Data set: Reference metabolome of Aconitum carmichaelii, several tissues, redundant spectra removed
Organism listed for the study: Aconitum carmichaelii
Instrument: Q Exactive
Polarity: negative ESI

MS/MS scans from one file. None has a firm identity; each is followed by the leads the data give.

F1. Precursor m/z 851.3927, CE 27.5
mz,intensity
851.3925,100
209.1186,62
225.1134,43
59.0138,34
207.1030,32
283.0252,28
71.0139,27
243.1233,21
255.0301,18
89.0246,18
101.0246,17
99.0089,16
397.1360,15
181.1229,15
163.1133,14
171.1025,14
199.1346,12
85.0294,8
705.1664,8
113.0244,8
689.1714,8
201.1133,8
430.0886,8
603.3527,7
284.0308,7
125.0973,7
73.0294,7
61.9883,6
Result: Small ions: 163.1133 C11H15O-, 113.0244 C5H5O3-, 101.0246 C4H5O3-, 99.0089 C4H3O3-, 89.0246 C3H5O3-, 85.0294 C4H5O2-, 71.0139 C3H3O2-, 59.0138 C2H3O2-.

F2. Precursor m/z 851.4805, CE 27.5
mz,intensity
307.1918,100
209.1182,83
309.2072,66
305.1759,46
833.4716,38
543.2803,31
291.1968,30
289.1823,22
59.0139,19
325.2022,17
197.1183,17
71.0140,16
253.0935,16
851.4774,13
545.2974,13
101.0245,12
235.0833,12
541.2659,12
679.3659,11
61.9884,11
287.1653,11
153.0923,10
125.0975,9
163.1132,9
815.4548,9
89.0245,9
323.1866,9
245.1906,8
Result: Neutral losses: H2O to 833.4716. Small ions: 163.1132 C11H15O-, 125.0975 C8H13O-, 101.0245 C4H5O3-, 89.0245 C3H5O3-, 71.0140 C3H3O2-, 59.0139 C2H3O2-.

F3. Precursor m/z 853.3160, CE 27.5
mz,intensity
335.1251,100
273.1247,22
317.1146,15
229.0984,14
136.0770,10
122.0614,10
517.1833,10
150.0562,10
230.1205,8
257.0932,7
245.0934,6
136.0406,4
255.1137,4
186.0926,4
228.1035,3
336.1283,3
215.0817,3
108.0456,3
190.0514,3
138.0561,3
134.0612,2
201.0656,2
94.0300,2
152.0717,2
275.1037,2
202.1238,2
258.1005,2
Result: Ion formula probably C41H49N4O16-. Confidence 0.67.

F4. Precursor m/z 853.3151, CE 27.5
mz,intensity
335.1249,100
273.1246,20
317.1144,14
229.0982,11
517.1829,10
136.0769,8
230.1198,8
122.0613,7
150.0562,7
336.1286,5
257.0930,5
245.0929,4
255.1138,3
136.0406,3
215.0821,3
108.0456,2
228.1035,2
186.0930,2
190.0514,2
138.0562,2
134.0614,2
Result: Ion formula probably C41H49N4O16-. Confidence 0.67.

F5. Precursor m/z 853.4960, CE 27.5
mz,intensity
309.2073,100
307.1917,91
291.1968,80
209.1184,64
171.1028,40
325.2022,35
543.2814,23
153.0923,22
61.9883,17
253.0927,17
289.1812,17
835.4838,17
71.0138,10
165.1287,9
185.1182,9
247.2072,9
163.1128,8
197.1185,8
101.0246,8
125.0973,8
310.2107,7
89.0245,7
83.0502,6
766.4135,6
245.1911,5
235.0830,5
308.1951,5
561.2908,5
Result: Ion formula probably C45H73O15-. Confidence 0.81.

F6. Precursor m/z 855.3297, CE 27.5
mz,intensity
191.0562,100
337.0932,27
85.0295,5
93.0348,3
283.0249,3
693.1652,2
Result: Ion formula probably C40H55O20-. Confidence 0.54.

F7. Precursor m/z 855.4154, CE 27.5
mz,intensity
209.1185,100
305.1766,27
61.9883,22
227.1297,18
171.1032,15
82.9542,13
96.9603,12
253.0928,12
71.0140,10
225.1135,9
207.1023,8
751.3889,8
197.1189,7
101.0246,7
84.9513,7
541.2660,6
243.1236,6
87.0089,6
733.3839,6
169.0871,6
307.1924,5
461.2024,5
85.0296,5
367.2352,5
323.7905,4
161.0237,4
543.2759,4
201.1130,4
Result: Small ions: 171.1032 C9H15O3-, 101.0246 C4H5O3-, 87.0089 C3H3O3-, 71.0140 C3H3O2-.

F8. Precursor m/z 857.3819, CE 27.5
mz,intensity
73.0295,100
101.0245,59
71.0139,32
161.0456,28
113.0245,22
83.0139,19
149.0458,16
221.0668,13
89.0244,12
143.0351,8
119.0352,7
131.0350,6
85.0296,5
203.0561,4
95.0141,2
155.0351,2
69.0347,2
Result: Ion formula probably C41H61O19-. Confidence 0.78.

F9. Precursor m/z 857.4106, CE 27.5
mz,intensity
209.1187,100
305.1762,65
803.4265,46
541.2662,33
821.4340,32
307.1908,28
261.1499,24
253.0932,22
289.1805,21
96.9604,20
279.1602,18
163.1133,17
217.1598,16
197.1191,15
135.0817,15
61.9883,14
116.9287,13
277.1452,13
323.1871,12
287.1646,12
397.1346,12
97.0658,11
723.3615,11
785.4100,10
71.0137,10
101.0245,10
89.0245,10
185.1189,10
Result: Neutral losses: HCl to 821.4340. Small ions: 163.1133 C11H15O-, 135.0817 C9H11O-, 101.0245 C4H5O3-, 97.0658 C6H9O-, 89.0245 C3H5O3-, 71.0137 C3H3O2-.

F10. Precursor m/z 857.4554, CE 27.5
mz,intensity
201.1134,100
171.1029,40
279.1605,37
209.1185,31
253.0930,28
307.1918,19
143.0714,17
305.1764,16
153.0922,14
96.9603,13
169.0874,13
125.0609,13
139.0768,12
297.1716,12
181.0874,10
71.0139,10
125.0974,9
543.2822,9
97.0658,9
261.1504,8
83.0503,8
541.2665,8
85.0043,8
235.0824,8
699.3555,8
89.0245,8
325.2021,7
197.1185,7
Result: Small ions: 171.1029 C9H15O3-, 143.0714 C7H11O3-, 125.0974 C8H13O-, 125.0609 C7H9O2-, 97.0658 C6H9O-, 89.0245 C3H5O3-, 83.0503 C5H7O-, 71.0139 C3H3O2-.

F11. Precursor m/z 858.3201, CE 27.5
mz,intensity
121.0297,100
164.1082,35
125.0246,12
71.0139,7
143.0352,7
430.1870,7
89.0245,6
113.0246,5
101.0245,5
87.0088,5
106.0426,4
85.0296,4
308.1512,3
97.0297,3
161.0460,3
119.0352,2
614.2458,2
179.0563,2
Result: Small ions: 164.1082 C10H14NO-, 143.0352 C6H7O4-, 125.0246 C6H5O3-, 89.0245 C3H5O3-, 71.0139 C3H3O2-.

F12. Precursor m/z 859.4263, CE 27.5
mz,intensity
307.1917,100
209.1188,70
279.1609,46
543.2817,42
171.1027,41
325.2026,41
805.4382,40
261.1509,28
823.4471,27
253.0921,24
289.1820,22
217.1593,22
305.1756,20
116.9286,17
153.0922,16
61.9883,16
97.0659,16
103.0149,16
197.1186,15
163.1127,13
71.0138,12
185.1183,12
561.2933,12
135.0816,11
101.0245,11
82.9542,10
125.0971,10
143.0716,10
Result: Small ions: 171.1027 C9H15O3-, 143.0716 C7H11O3-, 135.0816 C9H11O-, 125.0971 C8H13O-, 101.0245 C4H5O3-, 97.0659 C6H9O-, 71.0138 C3H3O2-.

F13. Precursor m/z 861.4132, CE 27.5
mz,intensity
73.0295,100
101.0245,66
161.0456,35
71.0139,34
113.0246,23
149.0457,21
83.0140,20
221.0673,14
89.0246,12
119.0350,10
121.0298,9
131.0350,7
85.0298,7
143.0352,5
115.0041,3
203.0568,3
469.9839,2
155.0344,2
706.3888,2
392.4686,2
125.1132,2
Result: Ion formula probably C41H65O19-. Confidence 0.81.

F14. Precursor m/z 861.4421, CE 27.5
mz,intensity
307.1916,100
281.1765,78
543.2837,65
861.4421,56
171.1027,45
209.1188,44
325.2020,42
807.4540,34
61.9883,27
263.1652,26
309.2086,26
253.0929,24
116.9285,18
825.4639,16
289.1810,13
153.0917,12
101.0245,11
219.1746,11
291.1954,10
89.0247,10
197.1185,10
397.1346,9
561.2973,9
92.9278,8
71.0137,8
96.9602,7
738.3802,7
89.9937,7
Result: Small ions: 101.0245 C4H5O3-, 89.0247 C3H5O3-, 71.0137 C3H3O2-.

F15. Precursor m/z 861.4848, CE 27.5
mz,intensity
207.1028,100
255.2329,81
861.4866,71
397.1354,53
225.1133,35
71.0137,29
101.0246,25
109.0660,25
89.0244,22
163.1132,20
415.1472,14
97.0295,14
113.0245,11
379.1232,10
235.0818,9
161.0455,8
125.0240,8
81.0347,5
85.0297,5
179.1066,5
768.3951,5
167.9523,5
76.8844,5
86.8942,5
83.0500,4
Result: Ion C43H73O17-, likely [M-H]- of C43H74O17; structure open. Confidence 0.76.

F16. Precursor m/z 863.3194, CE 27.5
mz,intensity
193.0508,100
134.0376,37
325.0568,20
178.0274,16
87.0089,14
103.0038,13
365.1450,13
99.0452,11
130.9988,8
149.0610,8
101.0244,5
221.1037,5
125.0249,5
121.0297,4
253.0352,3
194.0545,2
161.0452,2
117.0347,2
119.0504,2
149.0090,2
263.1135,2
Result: Small ions: 103.0038 C3H3O4-, 101.0244 C4H5O3-, 99.0452 C5H7O2-, 87.0089 C3H3O3-.

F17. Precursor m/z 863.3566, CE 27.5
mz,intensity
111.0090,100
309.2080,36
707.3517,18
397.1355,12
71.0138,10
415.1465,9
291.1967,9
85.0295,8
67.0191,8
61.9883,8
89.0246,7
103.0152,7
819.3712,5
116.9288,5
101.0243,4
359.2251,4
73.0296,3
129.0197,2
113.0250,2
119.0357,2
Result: Small ions: 111.0090 C5H3O3-, 89.0246 C3H5O3-, 85.0295 C4H5O2-, 71.0138 C3H3O2-, 67.0191 C4H3O-.

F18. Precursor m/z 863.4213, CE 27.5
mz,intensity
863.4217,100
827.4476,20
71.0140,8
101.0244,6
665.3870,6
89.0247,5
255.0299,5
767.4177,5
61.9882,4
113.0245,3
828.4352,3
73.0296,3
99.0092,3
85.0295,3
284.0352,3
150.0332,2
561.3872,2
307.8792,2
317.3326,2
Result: Neutral losses: HCl to 827.4476. Small ions: 113.0245 C5H5O3-, 101.0244 C4H5O3-, 99.0092 C4H3O3-, 89.0247 C3H5O3-, 85.0295 C4H5O2-, 73.0296 C3H5O2-, 71.0140 C3H3O2-.

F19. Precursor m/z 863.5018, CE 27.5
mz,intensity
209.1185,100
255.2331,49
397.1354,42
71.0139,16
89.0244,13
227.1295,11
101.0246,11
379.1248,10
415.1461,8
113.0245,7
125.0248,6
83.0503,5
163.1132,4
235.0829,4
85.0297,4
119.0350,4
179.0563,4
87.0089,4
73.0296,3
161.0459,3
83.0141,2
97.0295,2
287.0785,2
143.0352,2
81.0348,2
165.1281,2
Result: Ion formula probably C43H75O17-. Confidence 0.62.
